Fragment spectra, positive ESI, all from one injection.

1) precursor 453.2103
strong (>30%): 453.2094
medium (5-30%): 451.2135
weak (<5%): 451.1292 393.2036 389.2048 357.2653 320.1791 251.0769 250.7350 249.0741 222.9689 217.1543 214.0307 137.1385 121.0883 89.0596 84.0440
Small ions: 89.0596 C4H9O2+, 84.0440 C4H6NO+. It comes off at 0.6 min.

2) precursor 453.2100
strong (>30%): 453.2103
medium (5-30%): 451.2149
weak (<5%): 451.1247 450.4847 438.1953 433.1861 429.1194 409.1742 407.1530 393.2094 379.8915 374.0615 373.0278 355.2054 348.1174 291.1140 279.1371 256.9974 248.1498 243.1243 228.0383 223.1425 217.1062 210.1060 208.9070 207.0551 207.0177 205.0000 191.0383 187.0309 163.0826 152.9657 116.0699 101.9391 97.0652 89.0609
Ion formula probably C18H38KO10+. Another ion of the same compound would help confirm this. It comes off at 0.7 min.

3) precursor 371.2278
strong (>30%): 133.0864 89.0586 [C4H9O2+]
medium (5-30%): 371.2241 [C16H35O9+ (precursor)] 327.2068 293.0766 283.1754 273.1162 [C9H21O9+ loss of C7H14] 247.2449 177.1106 [C8H17O4+] 129.0553 111.0423
weak (<5%): 369.3422 328.2378 316.9359 308.1649 277.2531 270.0170 265.1177 234.0757 229.1980 223.0877 221.1359 203.9937 195.0948 189.0031 183.0333 178.1146 178.0907 178.0195 159.9692 145.0990 132.1048 127.0432 121.1005 118.0877 83.0472
Ion formula probably C16H35O9+. Confidence 0.82. It comes off at 0.7 min.

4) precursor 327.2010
strong (>30%): 177.1126 133.0851 [C6H13O3+ (piece *CCOCCOCCO)] 89.0595 [C4H9O2+ (piece *CCOCCO)]
medium (5-30%): 327.2023 [C14H31O8+ (precursor)] 310.1339 290.0985 286.2795 285.2794 281.1161 280.2590 271.0154 267.2692 267.1831 239.1572 223.0199 220.1113 189.0437 186.0376 173.1236 168.1019 165.1011 159.9906 159.0662 151.1028 147.0432 [C9H7O2+] 132.0800 130.9915 120.0801 97.0307 96.0782 95.0865 91.0724 90.0610 88.0199 85.0279 [C4H5O2+] 79.0516
[M+H]+ of C14H30O8, probably heptaethylene glycol, OCCOCCOCCOCCOCCOCCOCCO. Class: Organooxygen compounds. Confidence 0.84. It comes off at 0.7 min.
Structure candidates for C14H30O8 [M+H]+, most likely first: heptaethylene glycol, OCCOCCOCCOCCOCCOCCOCCO, p=0.84; not listed, p=0.16

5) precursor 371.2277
strong (>30%): 177.1132 133.0845 [C6H13O3+] 89.0587 [C4H9O2+]
medium (5-30%): 369.3458 369.1574 359.2464 353.2118 332.2761 326.1417 306.1212 296.1860 287.1527 285.0155 269.1432 265.1628 [C12H25O6+] 239.1397 207.1185 182.1427 167.1213 149.1325 [C11H17+] 148.0686 145.0191 143.0346 135.1194 134.0915 131.0876 130.0541 129.0579 124.0785 120.0813 111.0412 109.1085 101.0641 92.0585 90.0665 87.0420
Ion formula probably C16H35O9+. Confidence 0.86. It comes off at 0.7 min.

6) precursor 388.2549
strong (>30%): 371.2251 [C16H35O9+ loss of NH3] 177.1133 [C11H15NO+•] 133.0847 [C6H13O3+] 89.0599 [C4H9O2+]
medium (5-30%): 372.2372 369.3459 360.2467 353.2189 327.2014 [C14H31O8+ loss of C2H7NO] 317.0916 284.1887 277.0919 276.1075 265.1641 245.1227 239.1470 [C10H23O6+] 205.0541 203.1827 203.0553 175.1144 170.0725 152.0988 149.0982 141.0730 134.0879 124.0747 123.0974 119.0840 [C9H11+] 111.1126 87.0780 87.0408 85.0973
weak (<5%): 348.6504 345.1932 226.0920 158.9611
Ion formula probably C16H38NO9+. Confidence 0.61. It comes off at 0.7 min.

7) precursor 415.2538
strong (>30%): 177.1128 133.0853 [C6H13O3+ (piece *CCOCCOCCO)] 89.0595 [C4H9O2+ (piece *CCOCCO)]
medium (5-30%): 415.2506 [C18H39O10+ (precursor)] 413.2763 406.0927 371.2321 298.9182 283.1760 279.1460 279.0424 251.1074 227.0437 221.1448 196.0639 195.1244 163.0237 [C5H7O6+] 135.0879 134.0901 132.0990 131.9731 118.0947 97.0997 [C7H13+] 95.0859 [C7H11+] 90.0643 88.9222 88.0387 86.0973 81.0704 [C6H9+]
weak (<5%): 327.2050 261.0289 229.1581 199.0950 [C10H15O4+] 136.1062 133.0141 117.0881
[M+H]+ of C18H38O10, probably Nonaethylene glycol, OCCOCCOCCOCCOCCOCCOCCOCCOCCO. Confidence 0.81. It comes off at 0.7 min.
Structure candidates for C18H38O10 [M+H]+, most likely first: Nonaethylene glycol, OCCOCCOCCOCCOCCOCCOCCOCCOCCO, p=0.81; OCCOCCOCCOCC(COCCO)COCCOCCOCCO, p=0.04; COCOCOCCCOCOCCCOCOCCCOCCOCCO, p=0.03; not listed, p=0.12

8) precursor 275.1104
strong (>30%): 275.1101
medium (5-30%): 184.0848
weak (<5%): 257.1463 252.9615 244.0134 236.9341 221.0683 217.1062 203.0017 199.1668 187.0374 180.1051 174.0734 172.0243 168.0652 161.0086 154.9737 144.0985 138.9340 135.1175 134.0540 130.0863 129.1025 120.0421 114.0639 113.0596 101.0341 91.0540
Small ions: 168.0652 C8H10NO3+, 130.0863 C6H12NO2+, 113.0596 C6H9O2+, 101.0341 C3H5N2O2+, 91.0540 C7H7+. It comes off at 0.7 min.

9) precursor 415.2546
strong (>30%): 177.1137 133.0856 [C6H13O3+ (piece *CCOCCOCCO)] 89.0586 [C4H9O2+ (piece *CCOCCO)]
medium (5-30%): 413.2589 413.1451 383.0256 371.2251 [C16H35O9+ loss of C2H4O] 369.1698 327.2112 306.1702 286.1609 283.1732 [C12H27O7+ (piece *OCCOCCOCCOCCOCCOCCO)] 203.0998 176.1018 134.0898 113.0576 109.1015 [C8H13+]
weak (<5%): 388.0807 376.1703 371.2528 351.9276 349.0008 313.9649 307.2184 279.2363 273.1197 236.1100 234.0934 221.1338 220.8957 198.0458 192.1460 148.1090 147.1144 117.0909 91.0724
[M+H]+ of C18H38O10, probably Nonaethylene glycol, OCCOCCOCCOCCOCCOCCOCCOCCOCCO. Confidence 0.82. It comes off at 0.7 min.
Structure candidates for C18H38O10 [M+H]+, most likely first: Nonaethylene glycol, OCCOCCOCCOCCOCCOCCOCCOCCOCCO, p=0.82; not listed, p=0.18

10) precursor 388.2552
strong (>30%): 371.2295 133.0860 [C6H13O3+] 89.0588 [C4H9O2+]
medium (5-30%): 386.1930 372.2246 360.2532 354.2163 340.1824 314.1115 306.1573 259.1141 225.0374 184.0376 183.0766 177.1136 [C11H15NO+•] 151.1509 134.0964 129.0585 97.0648 [C6H9O+] 95.0457
weak (<5%): 369.3387 360.0105 344.1180 265.1713 222.0112 201.1043 195.1232 171.1159 [C13H15+] 145.0210 141.0012 136.0717 124.9974 123.0524 120.0788 93.0661 81.0698 [C6H9+]
Composition C16H38NO9+; not identified further. A better scan would help confirm this. Confidence 0.96. It comes off at 0.7 min.

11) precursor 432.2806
strong (>30%): 415.2537 [C18H39O10+ loss of NH3] 177.1120 [C8H17O4+] 133.0854 [C6H13O3+] 89.0587 [C4H9O2+]
medium (5-30%): 432.2860 430.1704 429.3136 416.2676 372.0504 371.2282 350.1852 338.2220 314.8757 298.0404 297.8965 264.9372 259.0983 242.1003 240.1235 239.1442 222.9898 221.1299 209.9667 198.0482 194.1069 189.1237 186.0017 159.1193 150.0667 [C9H10O2+•] 148.1015 137.1096 136.0622 134.0863 107.0704 [C4H11O3+] 104.0429 87.0439 [C4H7O2+]
Ion formula probably C18H42NO10+. Confidence 0.70. It comes off at 0.7 min.

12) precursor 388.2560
strong (>30%): 371.2280 177.1124 133.0850 [C6H13O3+] 89.0591 [C4H9O2+]
medium (5-30%): 372.2360 283.1699 241.1416 [C13H21O4+] 221.1414 167.0549 [C5H11O6+] 135.0983 129.0578 90.0614 85.1024 81.0699 [C6H9+]
weak (<5%): 371.9628 371.3495 369.3555 340.1718 335.0479 330.8129 311.0522 291.1424 265.1637 253.1671 219.2018 216.0081 195.0262 178.1204 176.9371 153.0803 150.0567 148.0676 132.0878 116.9650 107.0693 [C4H11O3+] 87.0420
[M+NH4]+ of C16H34O9; probably Octaethylene glycol, OCCOCCOCCOCCOCCOCCOCCOCCO or a near isomer. A better scan would help confirm this. Confidence 0.76. It comes off at 0.7 min.
Structure candidates for C16H34O9 [M+NH4]+, most likely first: Octaethylene glycol, OCCOCCOCCOCCOCCOCCOCCOCCO, p=0.38; not listed, p=0.62

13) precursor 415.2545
strong (>30%): 177.1141 133.0855 [C6H13O3+ (piece *CCOCCOCCO)] 89.0585 [C4H9O2+ (piece *CCOCCO)]
medium (5-30%): 415.2593 413.2563 395.0470 368.1590 335.1263 327.2709 327.1989 [C14H31O8+ (piece *OCCOCCOCCOCCOCCOCCOCCO)] 324.1651 322.1375 309.1960 301.1411 277.0961 271.1522 265.1627 [C12H25O6+ (piece *CCOCCOCCOCCOCCOCCO)] 254.0964 223.0811 [C8H15O7+] 222.1437 221.1317 [C17H17+] 209.0553 206.9622 203.1791 [C15H23+] 195.1211 [C8H19O5+ (piece *OCCOCCOCCOCCO)] 179.0955 178.1067 173.1304 135.1046 122.0298 121.0989 114.0917 107.0667 103.0356 90.0614 87.0418
[M+H]+ of C18H38O10, probably Nonaethylene glycol, OCCOCCOCCOCCOCCOCCOCCOCCOCCO. Confidence 0.80. It comes off at 0.7 min.
Structure candidates for C18H38O10 [M+H]+, most likely first: Nonaethylene glycol, OCCOCCOCCOCCOCCOCCOCCOCCOCCO, p=0.80; OCCOCCOCCOCC(COCCO)COCCOCCOCCO, p=0.04; not listed, p=0.16

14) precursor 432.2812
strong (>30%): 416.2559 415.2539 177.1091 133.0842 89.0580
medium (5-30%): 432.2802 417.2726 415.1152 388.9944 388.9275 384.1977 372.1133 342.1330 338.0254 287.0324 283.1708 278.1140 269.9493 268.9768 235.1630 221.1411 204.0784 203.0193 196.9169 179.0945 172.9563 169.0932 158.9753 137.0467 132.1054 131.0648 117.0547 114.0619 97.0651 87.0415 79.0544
Ion formula probably C18H42NO10+. A better scan would help confirm this. Some main peaks are unassigned, so the spectrum may be mixed. It comes off at 0.7 min.

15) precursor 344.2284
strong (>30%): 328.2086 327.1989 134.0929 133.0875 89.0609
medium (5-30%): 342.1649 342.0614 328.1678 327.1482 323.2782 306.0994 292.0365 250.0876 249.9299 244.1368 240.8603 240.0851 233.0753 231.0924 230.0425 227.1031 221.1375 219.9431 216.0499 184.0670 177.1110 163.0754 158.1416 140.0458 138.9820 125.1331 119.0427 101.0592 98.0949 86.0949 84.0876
Ion formula probably C14H34NO8+. It comes off at 0.7 min.

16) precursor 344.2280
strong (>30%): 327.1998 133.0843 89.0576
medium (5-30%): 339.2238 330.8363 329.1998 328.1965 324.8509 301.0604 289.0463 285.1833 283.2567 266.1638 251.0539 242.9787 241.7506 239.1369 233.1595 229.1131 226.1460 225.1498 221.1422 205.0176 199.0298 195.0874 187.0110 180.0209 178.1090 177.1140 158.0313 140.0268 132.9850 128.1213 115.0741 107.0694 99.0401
Ion formula probably C14H34NO8+. It comes off at 0.7 min.

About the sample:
Species: Homo sapiens
Acquired on: maXis
Study design: Stool or swab samples from American Gut Project participants were compared by dietary plant diversity: people eating more than 30 types of plants per week versus fewer than 10. Untargeted LC-MS data were processed with MZmine for feature-based molecular networking.
Method: maXis QTOF LC-MS
Data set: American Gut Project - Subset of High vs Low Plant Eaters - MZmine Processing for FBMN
